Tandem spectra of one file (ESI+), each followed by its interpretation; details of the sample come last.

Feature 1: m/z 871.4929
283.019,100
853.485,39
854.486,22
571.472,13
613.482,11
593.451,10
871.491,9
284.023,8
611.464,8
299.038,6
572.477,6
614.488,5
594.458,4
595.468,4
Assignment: Probably PI 34:3;O, C43H77O14P, as [M+Na]+. Confidence 0.72. It comes off at 547 s.
Peak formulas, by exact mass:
283.019: C6H13NaO9P+
853.485: C43H75NaO13P+ loss of H2O
871.491: C43H77NaO14P+ (precursor)

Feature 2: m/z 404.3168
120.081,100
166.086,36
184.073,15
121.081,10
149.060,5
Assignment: [M+H]+ of C25H41NO3; probably Phe-C16:0, CCCCCCCCCCCCCCCC(=O)NC(Cc1ccccc1)C(=O)O or a near isomer. Class: Carboxylic acids and derivatives. Confidence 0.87. It comes off at 531 s.
Peak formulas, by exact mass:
120.081: C8H10N+
149.060: C9H9O2+
166.086: C9H12NO2+
Ranked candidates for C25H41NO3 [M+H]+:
Phe-C16:0, CCCCCCCCCCCCCCCC(=O)NC(Cc1ccccc1)C(=O)O (0.87)
none of these (0.13)

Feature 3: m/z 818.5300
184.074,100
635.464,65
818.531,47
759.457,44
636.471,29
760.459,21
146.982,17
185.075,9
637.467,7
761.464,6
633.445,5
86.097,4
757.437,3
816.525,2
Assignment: Best ion formula, uncertain: C44H78NNaO9P+. Confidence 0.83. It comes off at 536 s.
Peak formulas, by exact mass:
146.982: C2H5NaO4P+
636.471: C35H68NNaO5P+ loss of C9H10O4
759.457: C41H69NaO9P+ loss of C3H9N
818.531: C44H78NNaO9P+ (precursor)

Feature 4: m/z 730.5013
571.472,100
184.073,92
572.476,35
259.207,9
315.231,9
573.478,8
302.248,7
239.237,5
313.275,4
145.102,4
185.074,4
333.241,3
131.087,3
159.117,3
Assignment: Best ion formula, uncertain: C39H73NO9P+. Confidence 0.65. It comes off at 551 s.
Peak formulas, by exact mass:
145.102: C11H13+
184.073: C5H15NO4P+
239.237: C16H31O+
302.248: C20H32NO+
315.231: C21H31O2+
571.472: C37H63O4+ loss of C2H10NO5P

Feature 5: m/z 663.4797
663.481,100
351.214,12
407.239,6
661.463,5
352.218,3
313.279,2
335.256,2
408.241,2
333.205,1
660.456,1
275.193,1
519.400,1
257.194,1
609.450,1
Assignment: Ion C37H68NaO8+, likely [M+Na]+ of C37H68O8; structure open. It comes off at 559 s.

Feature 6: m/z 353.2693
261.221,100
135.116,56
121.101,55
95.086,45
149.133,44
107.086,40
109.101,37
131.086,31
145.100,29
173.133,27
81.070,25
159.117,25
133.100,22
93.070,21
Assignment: Tentatively the lipid MG 18:3 (C21H36O4, [M+H]+). Confidence 0.57. It comes off at 464 s.
Peak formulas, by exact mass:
81.070: C6H9+
93.070: C7H9+
95.086: C7H11+
107.086: C8H11+
109.101: C8H13+
121.101: C9H13+
131.086: C10H11+
133.100: C10H13+
135.116: C10H15+
145.100: C11H13+
149.133: C11H17+
159.117: C12H15+ loss of C9H22O4
173.133: C13H17+ loss of C8H20O4
261.221: C18H29O+ loss of C3H8O3

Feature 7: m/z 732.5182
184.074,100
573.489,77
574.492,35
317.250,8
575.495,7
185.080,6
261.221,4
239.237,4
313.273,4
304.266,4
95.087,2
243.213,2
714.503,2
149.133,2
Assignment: Best ion formula, uncertain: C39H75NO9P+. Confidence 0.61. It comes off at 569 s.
Peak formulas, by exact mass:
184.074: C5H15NO4P+
261.221: C18H29O+
573.489: C37H65O4+ loss of C2H10NO5P

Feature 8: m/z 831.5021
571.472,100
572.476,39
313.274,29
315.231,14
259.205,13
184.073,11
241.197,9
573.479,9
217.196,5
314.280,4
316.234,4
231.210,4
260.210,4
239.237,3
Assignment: Tentatively the lipid PI 34:4 (C43H75O13P, [M+H]+). Confidence 0.51. It comes off at 544 s.
Peak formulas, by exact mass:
184.073: C9H12O4+•
259.205: C18H27O+
313.274: C19H37O3+
315.231: C21H31O2+
571.472: C37H63O4+

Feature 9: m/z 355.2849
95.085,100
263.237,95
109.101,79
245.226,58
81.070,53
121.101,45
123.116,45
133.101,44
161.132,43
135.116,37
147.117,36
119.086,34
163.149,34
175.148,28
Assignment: Ion C21H39O4+, likely [M+H]+ of C21H38O4; structure open. Confidence 0.95. It comes off at 489 s.
Peak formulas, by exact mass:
81.070: C6H9+
95.085: C7H11+
109.101: C8H13+
119.086: C9H11+
121.101: C9H13+
123.116: C9H15+
133.101: C10H13+
135.116: C10H15+
147.117: C11H15+
161.132: C12H17+ loss of C9H22O4
163.149: C12H19+ loss of C9H20O4
175.148: C13H19+ loss of C8H20O4
245.226: C18H29+ loss of C3H10O4
263.237: C18H31O+ loss of C3H8O3

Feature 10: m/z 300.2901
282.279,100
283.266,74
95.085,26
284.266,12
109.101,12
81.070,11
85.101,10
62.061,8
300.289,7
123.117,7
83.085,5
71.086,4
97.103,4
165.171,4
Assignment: [M+H]+ of C18H37NO2; probably Palmitoylethanolamide, CCCCCCCCCCCCCCCC(=O)NCCO or a near isomer. Class: Organonitrogen compounds. Confidence 0.75. It comes off at 479 s.
Peak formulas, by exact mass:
81.070: C6H9+
83.085: C6H11+
85.101: C6H13+
95.085: C7H11+
109.101: C8H13+ loss of C10H25NO2
123.117: C9H15+ loss of C9H23NO2
282.279: C18H36NO+ loss of H2O
300.289: C18H38NO2+ (precursor)
Ranked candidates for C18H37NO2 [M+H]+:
Palmitoylethanolamide, CCCCCCCCCCCCCCCC(=O)NCCO (0.75)
2-aminoethyl hexadecanoate, CCCCCCCCCCCCCCCC(=O)OCCN (0.04)
none of these (0.21)

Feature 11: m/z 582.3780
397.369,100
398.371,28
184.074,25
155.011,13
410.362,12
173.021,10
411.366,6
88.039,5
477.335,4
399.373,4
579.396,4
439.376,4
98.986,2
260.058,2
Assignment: Tentatively the lipid LPS 22:0 (C28H56NO9P, [M+H]+). Confidence 0.67. It comes off at 532 s.
Peak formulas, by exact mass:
88.039: C3H6NO2+
155.011: C3H8O5P+
173.021: C3H10O6P+
184.074: C5H15NO4P+
397.369: C25H49O3+ loss of C3H8NO6P
410.362: C25H48NO3+ loss of C3H9O6P
477.335: C25H50O6P+ loss of C3H7NO3

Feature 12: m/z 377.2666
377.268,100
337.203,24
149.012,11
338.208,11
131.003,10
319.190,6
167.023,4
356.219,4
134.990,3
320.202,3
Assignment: The ion is C21H38NaO4+. This ion alone may not settle the call. It comes off at 488 s.

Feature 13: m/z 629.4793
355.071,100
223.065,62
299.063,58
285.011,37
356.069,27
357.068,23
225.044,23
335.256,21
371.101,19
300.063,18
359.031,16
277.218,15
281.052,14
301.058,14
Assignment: No formula scored well. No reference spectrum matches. It comes off at 571 s.

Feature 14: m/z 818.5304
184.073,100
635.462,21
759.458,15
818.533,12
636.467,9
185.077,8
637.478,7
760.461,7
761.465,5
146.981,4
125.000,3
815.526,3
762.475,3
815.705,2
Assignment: Best ion formula, uncertain: C44H78NNaO9P+. Confidence 0.83. It comes off at 563 s.
Peak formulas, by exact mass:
759.458: C41H69NaO9P+ loss of C3H9N
818.533: C44H78NNaO9P+ (precursor)

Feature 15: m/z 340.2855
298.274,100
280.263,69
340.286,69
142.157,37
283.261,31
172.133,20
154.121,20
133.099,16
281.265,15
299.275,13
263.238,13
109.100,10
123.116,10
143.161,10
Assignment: Mass differences fit C2H2O to 298.274, C2H4O2 to 280.263. By mass alone: 172.133 C9H18NO2+. No formula scored well. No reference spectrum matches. It comes off at 476 s.

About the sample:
Source given for the study: food metagenome
Acquired on: maXis
Preparation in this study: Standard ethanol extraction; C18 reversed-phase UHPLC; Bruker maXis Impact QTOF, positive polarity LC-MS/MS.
Sample: method: C18 RP-UHPLC, positive mode, maXis Impact; extract: ethanol
Data set: GFOP - Food - Plate20 fruit/veg
Accession: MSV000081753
